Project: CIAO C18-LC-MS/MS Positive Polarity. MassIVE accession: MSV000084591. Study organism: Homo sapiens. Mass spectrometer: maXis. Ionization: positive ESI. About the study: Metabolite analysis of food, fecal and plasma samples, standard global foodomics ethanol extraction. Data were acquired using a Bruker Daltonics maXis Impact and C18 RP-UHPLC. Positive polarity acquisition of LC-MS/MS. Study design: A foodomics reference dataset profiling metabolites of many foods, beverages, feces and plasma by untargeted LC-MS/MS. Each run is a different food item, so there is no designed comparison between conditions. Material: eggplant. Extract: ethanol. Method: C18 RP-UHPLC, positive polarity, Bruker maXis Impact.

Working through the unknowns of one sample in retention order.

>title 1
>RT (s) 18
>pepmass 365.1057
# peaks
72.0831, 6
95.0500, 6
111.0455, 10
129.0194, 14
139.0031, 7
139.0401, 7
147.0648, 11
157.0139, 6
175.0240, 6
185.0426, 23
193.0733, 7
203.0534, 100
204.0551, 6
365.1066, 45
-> Likely formula C12H22O11 ([M+Na]+, ion C12H22NaO11+). (p = 0.70).
Fragment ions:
- m/z 95.0500 C6H7O+
- m/z 111.0455 C6H7O2+
- m/z 129.0194 C5H5O4+
- m/z 139.0401 C7H7O3+
- m/z 147.0648 C6H11O4+
- m/z 157.0139 C6H5O5+
- m/z 185.0426 C6H10NaO5+
- m/z 193.0733 C7H13O6+
- m/z 203.0534 C6H12NaO6+
- m/z 365.1066 C12H22NaO11+ precursor

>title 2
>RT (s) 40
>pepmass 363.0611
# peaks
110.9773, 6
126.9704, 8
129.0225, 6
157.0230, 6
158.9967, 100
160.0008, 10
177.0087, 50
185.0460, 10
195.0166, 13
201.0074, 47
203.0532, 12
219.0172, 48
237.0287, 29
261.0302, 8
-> Losses from the precursor: C6H10O5 to 201.0074. Formula candidates: C12H16N2O9P+ (93% of fragment height).

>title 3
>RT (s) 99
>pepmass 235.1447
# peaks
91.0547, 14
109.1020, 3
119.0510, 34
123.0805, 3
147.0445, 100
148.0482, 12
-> [M+H]+ of C13H18N2O2; best candidate, uncertain: Coumaroyl putrescin, NCCCCNC(=O)C=Cc1ccc(O)cc1. Class: Cinnamic acids and derivatives. (p = 0.58).
Possible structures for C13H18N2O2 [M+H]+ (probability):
- 58% Coumaroyl putrescin, NCCCCNC(=O)C=Cc1ccc(O)cc1
- 42% other
Fragment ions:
- m/z 91.0547 C7H7+
- m/z 119.0510 C8H7O+
- m/z 147.0445 C9H7O2+ loss of C4H12N2

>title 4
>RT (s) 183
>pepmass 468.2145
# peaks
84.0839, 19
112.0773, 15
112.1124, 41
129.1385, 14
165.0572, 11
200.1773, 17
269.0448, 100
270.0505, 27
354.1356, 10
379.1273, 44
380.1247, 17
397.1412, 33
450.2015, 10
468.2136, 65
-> Formula candidates: C25H30N3O6+ (92% of fragment height). Top candidate: [M+H]+ of C25H29N3O6. Assuming C25H30N3O6+: fragments: 450.2015 C25H28N3O5+, 397.1412 C21H21N2O6+, 380.1247 C20H18N3O5+, 379.1273 C21H19N2O5+, 354.1356 C20H20NO5+, 269.0448 C15H9O5+, 200.1773 C10H22N3O+, 165.0572 C9H9O3+, 129.1385 C7H17N2+, 112.1124 C7H14N+, 112.0773 C6H10NO+.

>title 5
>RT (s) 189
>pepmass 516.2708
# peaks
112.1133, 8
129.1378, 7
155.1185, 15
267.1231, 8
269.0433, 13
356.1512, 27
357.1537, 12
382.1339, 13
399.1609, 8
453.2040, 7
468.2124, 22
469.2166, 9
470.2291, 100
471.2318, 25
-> Losses from the precursor: C2H6O to 470.2291. Fragments with one fitting formula: 129.1378 C7H17N2+, 112.1133 C7H14N+.

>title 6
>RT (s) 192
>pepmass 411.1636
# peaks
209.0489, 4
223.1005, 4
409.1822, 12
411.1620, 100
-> Tentative composition C18H28NaO9+. This scan alone may not settle the call.

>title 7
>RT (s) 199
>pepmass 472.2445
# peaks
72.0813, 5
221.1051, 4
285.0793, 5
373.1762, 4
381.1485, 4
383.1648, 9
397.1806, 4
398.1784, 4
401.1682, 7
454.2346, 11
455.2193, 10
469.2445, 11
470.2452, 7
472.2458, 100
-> Likely formula C25H33N3O6 ([M+H]+, ion C25H34N3O6+). This scan alone may not settle the call. (p = 0.75).
Possible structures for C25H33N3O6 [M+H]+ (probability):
- 36% O=C(C=Cc1ccc(O)c(O)c1)NCCCNCCCCNC(=O)CCc1ccc(O)c(O)c1
- 10% O=C(C=Cc1ccc(O)c(O)c1)NCCCCNCCCNC(=O)CCc1ccc(O)c(O)c1
- 54% other
Fragment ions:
- m/z 72.0813 C4H10N+
- m/z 221.1051 C9H17O6+
- m/z 285.0793 C16H13O5+
- m/z 373.1762 C20H25N2O5+ loss of C5H9NO
- m/z 454.2346 C25H32N3O5+ loss of H2O
- m/z 455.2193 C25H31N2O6+ loss of NH3
- m/z 472.2458 C25H34N3O6+ precursor

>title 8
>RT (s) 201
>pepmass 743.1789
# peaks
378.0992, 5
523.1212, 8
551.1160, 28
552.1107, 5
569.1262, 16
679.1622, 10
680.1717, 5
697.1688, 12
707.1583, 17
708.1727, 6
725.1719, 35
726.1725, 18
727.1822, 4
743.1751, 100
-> Losses from the precursor: H2O to 725.1719, 2 H2O to 707.1583, CH2O2 + H2O to 679.1622. Formula candidates: C42H31O13+ (96% of fragment height); C30H35N2O20+ (100% of fragment height). Top candidate: [M+H]+ of C42H30O13. Assuming C42H31O13+: peaks explained: 725.1719 C42H29O12+, 707.1583 C42H27O11+, 697.1688 C41H29O11+, 679.1622 C41H27O10+.

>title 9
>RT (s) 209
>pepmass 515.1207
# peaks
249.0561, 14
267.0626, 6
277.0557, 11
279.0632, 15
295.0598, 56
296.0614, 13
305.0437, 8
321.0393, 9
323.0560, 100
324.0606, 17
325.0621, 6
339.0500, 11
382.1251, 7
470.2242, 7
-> Likely formula C25H22O12 ([M+H]+, ion C25H23O12+). (p = 0.79).
Fragment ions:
- m/z 249.0561 C16H9O3+
- m/z 277.0557 C10H13O9+
- m/z 295.0598 C17H11O5+
- m/z 323.0560 C18H11O6+
- m/z 339.0500 C18H11O7+

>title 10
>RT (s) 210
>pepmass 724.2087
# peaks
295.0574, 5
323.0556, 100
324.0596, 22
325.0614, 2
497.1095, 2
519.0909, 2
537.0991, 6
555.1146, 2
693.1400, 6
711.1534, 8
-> Tentative composition C32H38NO18+. Another ion of the same compound would help confirm this. (p = 0.73).
Fragment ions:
- m/z 323.0556 C18H11O6+

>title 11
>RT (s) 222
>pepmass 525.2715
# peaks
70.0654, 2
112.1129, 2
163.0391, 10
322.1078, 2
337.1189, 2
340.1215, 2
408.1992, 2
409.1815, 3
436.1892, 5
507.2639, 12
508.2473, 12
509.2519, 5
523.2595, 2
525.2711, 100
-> Losses from the precursor: NH3 to 508.2473, H2O to 507.2639. Formula candidates: C28H37N4O6+ (96% of fragment height); C26H38N4NaO6+ (100% of fragment height). Assuming C28H37N4O6+: fragment formulas: 508.2473 C28H34N3O6+, 507.2639 C28H35N4O5+, 436.1892 C24H26N3O5+, 340.1215 C19H18NO5+, 163.0391 C9H7O3+, 112.1129 C7H14N+, 70.0654 C4H8N+.

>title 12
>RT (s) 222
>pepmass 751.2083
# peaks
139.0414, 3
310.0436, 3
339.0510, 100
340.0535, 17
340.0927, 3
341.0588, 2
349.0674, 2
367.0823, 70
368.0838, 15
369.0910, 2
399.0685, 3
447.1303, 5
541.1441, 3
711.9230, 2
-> Formula candidates: C32H40NaO19+ (94% of fragment height).

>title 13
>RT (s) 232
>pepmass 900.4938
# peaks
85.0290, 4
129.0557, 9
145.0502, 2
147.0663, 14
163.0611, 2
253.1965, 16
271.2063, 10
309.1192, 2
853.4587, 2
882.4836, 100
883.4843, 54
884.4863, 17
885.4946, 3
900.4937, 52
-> Tentatively CC1CNC2(OC3CC4C5CC=C6CC(OC7OC(CO)C(O)C(OC8OC(CO)C(O)C(O)C8O)C7OC7OC(C)C(O)C(O)C7O)CCC6(C)C5CCC4(C)C3C2C)C(O)C1 or a related isomer (C45H73NO17, [M+H]+). Class: Steroids and steroid derivatives. (p = 0.52).
Fragment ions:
- m/z 85.0290 C4H5O2+
- m/z 129.0557 C6H9O3+
- m/z 147.0663 C6H11O4+
- m/z 253.1965 C19H25+
- m/z 271.2063 C19H27O+
- m/z 882.4836 C45H72NO16+ loss of H2O
- m/z 900.4937 C45H74NO17+ precursor

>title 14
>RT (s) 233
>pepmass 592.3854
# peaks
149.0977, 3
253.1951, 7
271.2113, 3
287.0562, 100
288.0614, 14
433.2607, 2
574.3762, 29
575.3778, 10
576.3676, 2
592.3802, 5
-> Tentative composition C33H54NO8+. Class: Steroids and steroid derivatives. (p = 0.76).
Possible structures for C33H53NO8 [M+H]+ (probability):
- 11% Edpetiline, CC1CCC2N(C1)CC1C3CC4C(CC(=O)C5CC(OC6OC(CO)C(O)C(O)C6O)CCC54C)C3CCC1C2(C)O
- 10% CC1CNC2C(C)C3C(CC4C5CC=C6CC(OC7OC(CO)C(O)C(O)C7O)CCC6(C)C5CCC43C)OC2(O)C1 (in silico)
- 79% other
Fragment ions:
- m/z 253.1951 C19H25+
- m/z 287.0562 C15H11O6+
- m/z 574.3762 C33H52NO7+ loss of H2O

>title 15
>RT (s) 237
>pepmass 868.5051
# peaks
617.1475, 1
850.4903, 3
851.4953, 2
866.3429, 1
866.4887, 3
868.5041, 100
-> Tentative composition C48H66N7O8+. Another ion of the same compound would help confirm this.

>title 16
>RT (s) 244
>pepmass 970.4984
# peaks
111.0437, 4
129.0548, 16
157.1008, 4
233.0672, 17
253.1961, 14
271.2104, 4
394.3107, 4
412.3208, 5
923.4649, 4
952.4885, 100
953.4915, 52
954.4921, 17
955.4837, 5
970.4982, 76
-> Likely formula C48H75NO19 ([M+H]+, ion C48H76NO19+). (p = 0.79).
Fragment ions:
- m/z 129.0548 C6H9O3+
- m/z 233.0672 C9H13O7+
- m/z 253.1961 C19H25+
- m/z 394.3107 C27H40NO+
- m/z 952.4885 C48H74NO18+ loss of H2O
- m/z 970.4982 C48H76NO19+ precursor

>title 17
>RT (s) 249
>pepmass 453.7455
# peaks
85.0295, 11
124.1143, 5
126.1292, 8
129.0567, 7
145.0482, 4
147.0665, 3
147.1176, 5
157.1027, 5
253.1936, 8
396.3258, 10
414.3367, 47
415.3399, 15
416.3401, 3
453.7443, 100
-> Fragments with one fitting formula: 157.1027 C12H13+, 126.1292 C8H16N+, 124.1143 C8H14N+, 85.0295 C4H5O2+.

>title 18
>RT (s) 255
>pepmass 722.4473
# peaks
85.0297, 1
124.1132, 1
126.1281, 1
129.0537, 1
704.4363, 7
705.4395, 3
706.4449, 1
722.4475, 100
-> Losses from the precursor: H2O to 704.4363. Fragments with one fitting formula: 126.1281 C8H16N+, 124.1132 C8H14N+, 85.0297 C4H5O2+. Formula candidates: C46H60NO6+ (100% of fragment height); C39H65NO9P+ (100% of fragment height).

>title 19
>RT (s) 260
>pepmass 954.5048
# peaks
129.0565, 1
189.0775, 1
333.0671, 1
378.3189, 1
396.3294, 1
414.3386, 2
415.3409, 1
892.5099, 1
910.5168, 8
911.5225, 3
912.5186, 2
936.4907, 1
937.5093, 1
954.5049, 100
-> Losses from the precursor: H2O to 936.4907, CO2 to 910.5168.

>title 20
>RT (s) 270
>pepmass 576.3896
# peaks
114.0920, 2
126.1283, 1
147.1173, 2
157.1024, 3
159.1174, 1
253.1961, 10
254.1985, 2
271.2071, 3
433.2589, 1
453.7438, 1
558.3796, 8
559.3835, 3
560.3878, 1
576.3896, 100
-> Tentatively 3beta-{O-glucopyranosyloxy}-22alphaN-spirosol-5-ene, CC1CCC2(NC1)OC1CC3C4CC=C5CC(OC6OC(CO)C(O)C(O)C6O)CCC5(C)C4CCC3(C)C1C2C or a related isomer (C33H53NO7, [M+H]+). Class: Steroids and steroid derivatives. (p = 0.57).
Possible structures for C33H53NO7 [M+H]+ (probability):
- 57% 3beta-{O-glucopyranosyloxy}-22alphaN-spirosol-5-ene, CC1CCC2(NC1)OC1CC3C4CC=C5CC(OC6OC(CO)C(O)C(O)C6O)CCC5(C)C4CCC3(C)C1C2C
- 43% other
Fragment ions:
- m/z 114.0920 C6H12NO+
- m/z 126.1283 C8H16N+
- m/z 147.1173 C11H15+
- m/z 157.1024 C12H13+
- m/z 159.1174 C12H15+
- m/z 253.1961 C19H25+
- m/z 271.2071 C19H27O+
- m/z 433.2589 C25H37O6+
- m/z 558.3796 C33H52NO6+ loss of H2O
- m/z 576.3896 C33H54NO7+ precursor

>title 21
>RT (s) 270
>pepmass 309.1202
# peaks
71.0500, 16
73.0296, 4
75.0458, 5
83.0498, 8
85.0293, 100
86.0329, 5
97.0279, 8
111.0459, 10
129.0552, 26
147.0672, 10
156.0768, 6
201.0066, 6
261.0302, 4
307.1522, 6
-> Tentative composition C12H21O9+. (p = 0.77).
Possible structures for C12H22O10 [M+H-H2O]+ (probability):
- 19% Neohesperidose, CC1OC(OC2C(O)OC(CO)C(O)C2O)C(O)C(O)C1O
- 13% Robinose, CC1OC(OCC2OC(O)C(O)C(O)C2O)C(O)C(O)C1O
- 7% beta-Fucp-(1->3)-Glcp, CC1OC(OC2C(O)C(O)OC(CO)C2O)C(O)C(O)C1O
- 61% other
Fragment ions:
- m/z 71.0500 C4H7O+
- m/z 73.0296 C3H5O2+
- m/z 75.0458 C3H7O2+
- m/z 83.0498 C5H7O+
- m/z 85.0293 C4H5O2+
- m/z 97.0279 C5H5O2+
- m/z 111.0459 C6H7O2+
- m/z 129.0552 C6H9O3+
- m/z 147.0672 C6H11O4+

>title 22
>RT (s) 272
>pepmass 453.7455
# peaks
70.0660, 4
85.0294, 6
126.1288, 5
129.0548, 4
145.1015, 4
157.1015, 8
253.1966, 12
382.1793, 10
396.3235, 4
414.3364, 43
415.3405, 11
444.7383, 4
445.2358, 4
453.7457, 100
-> Fragments with one fitting formula: 126.1288 C8H16N+, 85.0294 C4H5O2+, 70.0660 C4H8N+.

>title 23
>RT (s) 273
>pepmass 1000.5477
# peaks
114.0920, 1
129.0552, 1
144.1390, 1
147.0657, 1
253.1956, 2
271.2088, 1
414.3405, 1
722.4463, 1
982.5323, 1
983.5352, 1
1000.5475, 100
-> Tentatively CC1CCC2(NC1)OC1CC3C4CC=C5CC(OC6OC(CO)C(OC7OC(C)C(O)C(O)C7OC7OCC(O)C(O)C7O)C(O)C6OC6OC(C)C(O)C(O)C6O)CCC5(C)C4CCC3(C)C1C2C or a related isomer (C50H81NO19, [M+H]+). Class: Steroids and steroid derivatives. (p = 0.50).
Possible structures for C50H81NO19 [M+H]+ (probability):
- 42% CC1CCC2(NC1)OC1CC3C4CC=C5CC(OC6OC(CO)C(OC7OC(C)C(O)C(O)C7OC7OCC(O)C(O)C7O)C(O)C6OC6OC(C)C(O)C(O)C6O)CCC5(C)C4CCC3(C)C1C2C
- 7% CC1CCC2(NC1)OC1CC3C4CC=C5CC(OC6OC(CO)C(OC7OC(C)C(O)C(O)C7O)C(OC7OCC(O)C(O)C7O)C6OC6OC(C)C(O)C(O)C6O)CCC5(C)C4CCC3(C)C1C2C
- 51% other
Fragment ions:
- m/z 114.0920 C6H12NO+
- m/z 129.0552 C6H9O3+
- m/z 144.1390 C8H18NO+
- m/z 147.0657 C6H11O4+
- m/z 253.1956 C19H25+
- m/z 271.2088 C19H27O+
- m/z 414.3405 C27H44NO2+
- m/z 722.4463 C39H64NO11+
- m/z 982.5323 C50H80NO18+ loss of H2O
- m/z 983.5352 C50H79O19+ loss of NH3
- m/z 1000.5475 C50H82NO19+ precursor

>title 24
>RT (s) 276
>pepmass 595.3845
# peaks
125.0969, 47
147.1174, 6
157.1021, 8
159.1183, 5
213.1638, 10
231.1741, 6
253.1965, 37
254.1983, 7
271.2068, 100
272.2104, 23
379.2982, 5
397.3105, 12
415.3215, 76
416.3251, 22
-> Tentative composition C33H55O9+. Class: Steroids and steroid derivatives. (p = 0.67).
Fragment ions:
- m/z 125.0969 C8H13O+
- m/z 147.1174 C11H15+
- m/z 157.1021 C12H13+
- m/z 159.1183 C12H15+
- m/z 213.1638 C16H21+
- m/z 231.1741 C16H23O+
- m/z 253.1965 C19H25+
- m/z 271.2068 C19H27O+
- m/z 397.3105 C27H41O2+
- m/z 415.3215 C27H43O3+

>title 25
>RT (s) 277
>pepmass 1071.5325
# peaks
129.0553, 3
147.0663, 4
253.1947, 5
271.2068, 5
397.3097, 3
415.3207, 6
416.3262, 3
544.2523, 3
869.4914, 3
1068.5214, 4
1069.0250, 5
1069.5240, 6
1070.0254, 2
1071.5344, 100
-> Tentative composition C51H84NaO22+. (p = 0.62).
Possible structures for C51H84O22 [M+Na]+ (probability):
- 30% Protodioscin, CC(CCC1(O)OC2CC3C4CC=C5CC(OC6OC(CO)C(OC7OC(C)C(O)C(O)C7O)C(O)C6OC6OC(C)C(O)C(O)C6O)CCC5(C)C4CCC3(C)C2C1C)COC1OC(CO)C(O)C(O)C1O
- 5% CC(CCC1(O)OC2CC3C4CC=C5CC(OC6OC(CO)C(OC7OC(C)C(O)C(O)C7OC7OC(C)C(O)C(O)C7O)C(O)C6O)CCC5(C)C4CCC3(C)C2C1C)COC1OC(CO)C(O)C(O)C1O
- 65% other
Fragment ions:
- m/z 129.0553 C6H9O3+
- m/z 147.0663 C6H11O4+
- m/z 1071.5344 C51H84NaO22+ precursor

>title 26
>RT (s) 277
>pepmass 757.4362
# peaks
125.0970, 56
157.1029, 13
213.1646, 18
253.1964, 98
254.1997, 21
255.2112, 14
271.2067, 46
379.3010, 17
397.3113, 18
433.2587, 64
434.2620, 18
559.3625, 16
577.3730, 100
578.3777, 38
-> Likely formula C39H64O14 ([M+H]+, ion C39H65O14+). Class: Steroids and steroid derivatives. (p = 0.88).
Possible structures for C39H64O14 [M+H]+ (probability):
- 15% CC(CCC1(O)OC2CC3C4CC=C5CC(OC6OC(CO)C(O)C(O)C6O)CCC5(C)C4CCC3(C)C2C1C)COC1OC(CO)C(O)C(O)C1O
- 85% other
Fragment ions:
- m/z 125.0970 C8H13O+
- m/z 157.1029 C12H13+
- m/z 213.1646 C16H21+
- m/z 253.1964 C19H25+
- m/z 255.2112 C19H27+
- m/z 271.2067 C19H27O+
- m/z 379.3010 C27H39O+
- m/z 397.3113 C27H41O2+
- m/z 433.2587 C25H37O6+
- m/z 559.3625 C33H51O7+
- m/z 577.3730 C33H53O8+

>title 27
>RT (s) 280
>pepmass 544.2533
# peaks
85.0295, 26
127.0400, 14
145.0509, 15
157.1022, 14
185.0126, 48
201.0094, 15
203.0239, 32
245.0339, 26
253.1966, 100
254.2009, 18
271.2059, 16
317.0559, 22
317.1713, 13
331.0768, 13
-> Fragments with one fitting formula: 157.1022 C12H13+, 85.0295 C4H5O2+.

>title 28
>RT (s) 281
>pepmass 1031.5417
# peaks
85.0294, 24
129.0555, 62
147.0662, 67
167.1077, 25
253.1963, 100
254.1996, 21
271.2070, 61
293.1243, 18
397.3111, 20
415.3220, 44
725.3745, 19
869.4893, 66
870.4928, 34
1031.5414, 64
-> Composition C51H83O21+; not identified further. Class: Steroids and steroid derivatives. This scan alone may not settle the call. (p = 0.98).
Fragment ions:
- m/z 85.0294 C4H5O2+
- m/z 129.0555 C6H9O3+
- m/z 147.0662 C6H11O4+
- m/z 167.1077 C10H15O2+
- m/z 253.1963 C19H25+
- m/z 271.2070 C19H27O+
- m/z 293.1243 C12H21O8+
- m/z 397.3111 C27H41O2+
- m/z 415.3220 C27H43O3+
- m/z 725.3745 C37H57O14+
- m/z 869.4893 C45H73O16+
- m/z 1031.5414 C51H83O21+ precursor

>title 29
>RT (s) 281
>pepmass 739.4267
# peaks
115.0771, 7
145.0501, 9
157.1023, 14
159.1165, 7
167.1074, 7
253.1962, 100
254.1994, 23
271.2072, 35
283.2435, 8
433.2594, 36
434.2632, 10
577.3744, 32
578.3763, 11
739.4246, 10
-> Tentatively CC(CCC1(O)OC2CC3C4CC=C5CC(OC6OC(CO)C(O)C(O)C6O)CCC5(C)C4CCC3(C)C2C1C)COC1OC(CO)C(O)C(O)C1O or a related isomer (C39H64O14, [M+H-H2O]+). Class: Steroids and steroid derivatives. (p = 0.51).
Possible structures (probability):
- 13% CC(CCC1(O)OC2CC3C4CC=C5CC(OC6OC(CO)C(O)C(O)C6O)CCC5(C)C4CCC3(C)C2C1C)COC1OC(CO)C(O)C(O)C1O as [M+H-H2O]+
- 13% Funkioside C, CC1CCC2(OC1)OC1CC3C4CC=C5CC(OC6OC(CO)C(OC7OC(CO)C(O)C(O)C7O)C(O)C6O)CCC5(C)C4CCC3(C)C1C2C as [M+H]+
- 7% Melongoside F, CC1CCC2(OC1)OC1CC3C4CC=C5CC(OC6OC(CO)C(O)C(O)C6OC6OC(CO)C(O)C(O)C6O)CCC5(C)C4CCC3(C)C1C2C as [M+H]+
- 4% CC1CCC2(OC1)OC1CC3C4CC=C5CC(OC6OC(CO)C(O)C(OC7OC(CO)C(O)C(O)C7O)C6O)CCC5(C)C4CCC3(C)C1C2C as [M+H]+
- 63% other
Fragment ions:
- m/z 115.0771 C6H11O2+
- m/z 145.0501 C6H9O4+
- m/z 157.1023 C12H13+
- m/z 159.1165 C12H15+
- m/z 167.1074 C10H15O2+
- m/z 253.1962 C19H25+
- m/z 271.2072 C19H27O+
- m/z 283.2435 C21H31+
- m/z 433.2594 C25H37O6+
- m/z 577.3744 C33H53O8+
- m/z 739.4246 C39H63O13+ precursor
